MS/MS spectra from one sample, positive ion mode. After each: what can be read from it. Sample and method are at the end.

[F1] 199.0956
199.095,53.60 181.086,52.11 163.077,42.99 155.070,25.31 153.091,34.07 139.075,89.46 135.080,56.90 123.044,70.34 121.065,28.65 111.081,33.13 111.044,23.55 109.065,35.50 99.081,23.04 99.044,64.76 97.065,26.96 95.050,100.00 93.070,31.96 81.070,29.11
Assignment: Ion C10H15O4+, likely [M+H]+ of C10H14O4; structure open. Estimated probability 0.84. Eluted at 50 s.
Assigned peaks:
  81.070 C6H9+
  93.070 C7H9+
  95.050 C6H7O+
  97.065 C6H9O+
  99.044 C5H7O2+
  99.081 C6H11O+
  109.065 C7H9O+ loss of C3H6O3
  111.044 C6H7O2+ loss of C4H8O2
  111.081 C7H11O+ loss of C3H4O3
  121.065 C8H9O+ loss of C2H6O3
  123.044 C7H7O2+ loss of C3H8O2
  135.080 C9H11O+ loss of CH2O2 + H2O
  139.075 C8H11O2+ loss of C2H4O2
  153.091 C9H13O2+ loss of CH2O2
  155.070 C8H11O3+ loss of C2H4O
  181.086 C10H13O3+ loss of H2O
  199.095 C10H15O4+ (precursor)

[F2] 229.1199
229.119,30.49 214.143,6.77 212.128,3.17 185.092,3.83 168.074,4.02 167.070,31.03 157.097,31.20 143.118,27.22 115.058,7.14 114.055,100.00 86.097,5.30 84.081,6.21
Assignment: Ion C10H17N2O4+, likely [M+H]+ of C10H16N2O4; structure open. Estimated probability 0.79. Eluted at 47 s.
Assigned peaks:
  84.081 C5H10N+
  86.097 C5H12N+
  114.055 C5H8NO2+
  143.118 C7H15N2O+ loss of C3H2O3
  157.097 C7H13N2O2+ loss of C3H4O2
  167.070 C9H11O3+ loss of CH6N2O
  229.119 C10H17N2O4+ (precursor)

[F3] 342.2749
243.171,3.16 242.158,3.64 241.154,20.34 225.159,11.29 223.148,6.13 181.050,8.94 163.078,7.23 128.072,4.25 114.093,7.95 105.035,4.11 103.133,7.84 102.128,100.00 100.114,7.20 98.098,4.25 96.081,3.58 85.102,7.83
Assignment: Ion C18H36N3O3+, likely [M+H]+ of C18H35N3O3; structure open. Estimated probability 0.72. Eluted at 47 s.
Assigned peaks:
  85.102 C6H13+
  102.128 C6H16N+
  225.159 C12H21N2O2+
  241.154 C12H21N2O3+
Chance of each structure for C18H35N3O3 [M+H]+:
  N'-(6-amino-6-oxohexyl)-N-hexylhexanediamide, CCCCCCNC(=O)CCCCC(=O)NCCCCCC(N)=O: 17%
  none of these: 83%

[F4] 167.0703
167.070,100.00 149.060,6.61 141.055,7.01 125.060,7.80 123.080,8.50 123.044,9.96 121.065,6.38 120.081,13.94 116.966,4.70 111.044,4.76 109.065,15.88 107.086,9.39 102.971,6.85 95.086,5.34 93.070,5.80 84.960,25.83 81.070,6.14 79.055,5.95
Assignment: Neutral losses: H2O to 149.060, C2H2O to 125.060, CO2 to 123.080, CH2O2 to 121.065. Low-mass fragments fit 141.055 C7H9O3+, 125.060 C7H9O2+, 123.080 C8H11O+, 123.044 C7H7O2+, 121.065 C8H9O+, 111.044 C6H7O2+, 109.065 C7H9O+, 107.086 C8H11+, 95.086 C7H11+, 93.070 C7H9+, 81.070 C6H9+, 79.055 C6H7+. Eluted at 45 s.

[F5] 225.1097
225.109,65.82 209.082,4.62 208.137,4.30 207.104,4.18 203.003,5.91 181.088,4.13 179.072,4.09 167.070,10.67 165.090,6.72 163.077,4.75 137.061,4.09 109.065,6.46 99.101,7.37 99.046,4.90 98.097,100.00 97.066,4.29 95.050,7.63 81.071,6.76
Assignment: Best ion formula, uncertain: C10H18NaO4+. A better scan would help confirm this. Eluted at 45 s.

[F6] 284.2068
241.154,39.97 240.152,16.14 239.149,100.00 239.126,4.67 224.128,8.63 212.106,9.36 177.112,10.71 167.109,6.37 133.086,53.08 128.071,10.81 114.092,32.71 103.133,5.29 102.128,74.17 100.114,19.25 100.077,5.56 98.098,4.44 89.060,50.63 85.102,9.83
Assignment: Ion formula C12H30NO6+; adduct and structure open. Likely class: Organooxygen compounds. A better scan would help confirm this. Estimated probability 0.96. Eluted at 49 s.
Assigned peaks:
  85.102 C6H13+
  89.060 C4H9O2+
  133.086 C6H13O3+
  239.149 C10H23O6+ loss of C2H7N

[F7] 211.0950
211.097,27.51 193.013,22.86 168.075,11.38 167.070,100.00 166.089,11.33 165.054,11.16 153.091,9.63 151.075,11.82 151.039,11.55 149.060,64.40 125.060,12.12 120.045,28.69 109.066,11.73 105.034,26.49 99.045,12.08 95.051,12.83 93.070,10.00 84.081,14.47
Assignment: Neutral losses: C2H6O to 165.054, C2H4O2 to 151.075. Low-mass fragments fit 125.060 C7H9O2+, 99.045 C5H7O2+. Eluted at 48 s.

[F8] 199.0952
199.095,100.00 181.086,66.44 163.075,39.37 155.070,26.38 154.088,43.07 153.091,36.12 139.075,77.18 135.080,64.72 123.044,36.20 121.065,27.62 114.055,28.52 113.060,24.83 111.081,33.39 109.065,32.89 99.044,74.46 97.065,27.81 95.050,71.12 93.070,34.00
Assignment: Ion C10H15O4+, likely [M+H]+ of C10H14O4; structure open. Estimated probability 0.84. Eluted at 44 s.
Assigned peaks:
  93.070 C7H9+
  95.050 C6H7O+
  97.065 C6H9O+
  99.044 C5H7O2+
  109.065 C7H9O+ loss of C3H6O3
  111.081 C7H11O+ loss of C3H4O3
  113.060 C6H9O2+ loss of C4H6O2
  121.065 C8H9O+ loss of C2H6O3
  123.044 C7H7O2+ loss of C3H8O2
  135.080 C9H11O+ loss of CH2O2 + H2O
  139.075 C8H11O2+ loss of C2H4O2
  153.091 C9H13O2+ loss of CH2O2
  155.070 C8H11O3+ loss of C2H4O
  163.075 C10H11O2+ loss of 2 H2O
  181.086 C10H13O3+ loss of H2O
  199.095 C10H15O4+ (precursor)

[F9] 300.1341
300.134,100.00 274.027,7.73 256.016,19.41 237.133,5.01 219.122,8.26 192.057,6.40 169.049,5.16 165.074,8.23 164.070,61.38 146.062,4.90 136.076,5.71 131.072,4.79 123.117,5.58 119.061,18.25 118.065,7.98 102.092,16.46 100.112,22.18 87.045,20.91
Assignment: Formula candidates: C16H18N3O3+ (score 0.68, explains 62%). Top candidate: [M+H]+ of C16H17N3O3. If C16H18N3O3+: assigned ions: 164.070 C9H10NO2+, 136.076 C8H10NO+, 119.061 C7H7N2+, 118.065 C8H8N+, 102.092 C5H12NO+, 87.045 C4H7O2+. Eluted at 42 s.

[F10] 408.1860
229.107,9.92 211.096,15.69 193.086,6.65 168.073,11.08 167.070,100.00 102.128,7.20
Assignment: [M+NH4]+ of C17H26O10; a weak lead is COc1cc(CC(O)CO)cc(OC)c1OC1OC(CO)C(O)C(O)C1O or something close to it. Estimated probability 0.53. Eluted at 50 s.
Assigned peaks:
  167.070 C9H11O3+
  193.086 C11H13O3+
  211.096 C11H15O4+
  229.107 C11H17O5+
Chance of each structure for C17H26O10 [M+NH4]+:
  COc1cc(CC(O)CO)cc(OC)c1OC1OC(CO)C(O)C(O)C1O: 53%
  Todatriol glucoside, COc1cc(CC(O)COC2OC(CO)C(O)C(O)C2O)cc(O)c1OC: 10%
  COc1cc(CC(O)COC2OC(CO)C(O)C(O)C2O)cc(OC)c1O: 6%
  none of these: 31%

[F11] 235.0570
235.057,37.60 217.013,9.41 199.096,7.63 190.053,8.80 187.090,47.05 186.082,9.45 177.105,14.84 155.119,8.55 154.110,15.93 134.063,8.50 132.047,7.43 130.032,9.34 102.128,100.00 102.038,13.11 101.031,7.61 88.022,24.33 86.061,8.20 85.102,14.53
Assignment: Unknown. Eluted at 50 s.

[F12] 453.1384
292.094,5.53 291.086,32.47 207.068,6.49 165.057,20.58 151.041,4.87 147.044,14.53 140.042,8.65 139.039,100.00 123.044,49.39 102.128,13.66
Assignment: [M+H]+ of C21H24O11; a weak lead is Catechin 7-O-glucopyranoside, OCC1OC(Oc2cc(O)c3c(c2)OC(c2ccc(O)c(O)c2)C(O)C3)C(O)C(O)C1O or something close to it. Likely class: Flavonoids. Estimated probability 0.50. Eluted at 49 s.
Assigned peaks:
  123.044 C7H7O2+
  139.039 C7H7O3+
  147.044 C9H7O2+
  291.086 C15H15O6+
Chance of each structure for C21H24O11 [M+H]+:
  Catechin 7-O-glucopyranoside, OCC1OC(Oc2cc(O)c3c(c2)OC(c2ccc(O)c(O)c2)C(O)C3)C(O)C(O)C1O: 50%
  Catechin-5-O-glucoside, OCC1OC(Oc2cc(O)cc3c2CC(O)C(c2ccc(O)c(O)c2)O3)C(O)C(O)C1O: 17%
  Catechin 4'-O-glucopyranoside, OCC1OC(Oc2ccc(C3Oc4cc(O)cc(O)c4CC3O)cc2O)C(O)C(O)C1O: 7%
  Catechin 3'-glucoside, OCC1OC(Oc2cc(C3Oc4cc(O)cc(O)c4CC3O)ccc2O)C(O)C(O)C1O: 5%
  none of these: 21%

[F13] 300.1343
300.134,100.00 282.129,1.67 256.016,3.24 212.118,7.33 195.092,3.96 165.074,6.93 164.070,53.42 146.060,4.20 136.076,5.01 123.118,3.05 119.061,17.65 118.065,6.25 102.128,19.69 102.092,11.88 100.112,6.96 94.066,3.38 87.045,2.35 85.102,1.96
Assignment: Formula candidates: C16H18N3O3+ (score 0.74, explains 75%). Top candidate: [M+H]+ of C16H17N3O3. If C16H18N3O3+: assigned ions: 212.118 C13H14N3+, 195.092 C13H11N2+, 164.070 C9H10NO2+, 146.060 C9H8NO+, 136.076 C8H10NO+, 119.061 C7H7N2+, 118.065 C8H8N+, 102.092 C5H12NO+, 94.066 C6H8N+, 87.045 C4H7O2+. Eluted at 47 s.

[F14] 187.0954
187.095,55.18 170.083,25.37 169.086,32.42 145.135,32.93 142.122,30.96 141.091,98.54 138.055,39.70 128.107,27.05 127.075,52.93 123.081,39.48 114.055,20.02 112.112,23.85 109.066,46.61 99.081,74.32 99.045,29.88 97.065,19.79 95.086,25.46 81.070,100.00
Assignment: Neutral losses: H2O to 169.086, CH2O2 to 141.091, C2H4O2 to 127.075, CH2O2 + H2O to 123.081. Low-mass fragments fit 141.091 C8H13O2+, 127.075 C7H11O2+, 123.081 C8H11O+, 114.055 C5H8NO2+, 99.081 C6H11O+, 99.045 C5H7O2+, 97.065 C6H9O+, 95.086 C7H11+, 81.070 C6H9+. Eluted at 48 s.

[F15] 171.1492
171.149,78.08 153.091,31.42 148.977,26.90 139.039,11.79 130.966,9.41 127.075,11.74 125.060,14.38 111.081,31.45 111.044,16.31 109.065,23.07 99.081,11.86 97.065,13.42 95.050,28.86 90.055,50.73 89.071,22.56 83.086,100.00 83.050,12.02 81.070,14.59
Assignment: Ion C9H19N2O+, likely [M+H]+ of C9H18N2O; structure open. Eluted at 43 s.

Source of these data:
Species named by the depositors: Bike
MS platform: Q Exactive
Study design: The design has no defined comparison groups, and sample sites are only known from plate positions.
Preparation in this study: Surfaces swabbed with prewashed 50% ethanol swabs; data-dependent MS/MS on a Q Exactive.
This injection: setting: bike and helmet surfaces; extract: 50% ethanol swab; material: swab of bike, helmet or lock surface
Study: Wide MS Course Human Habitat Group 1
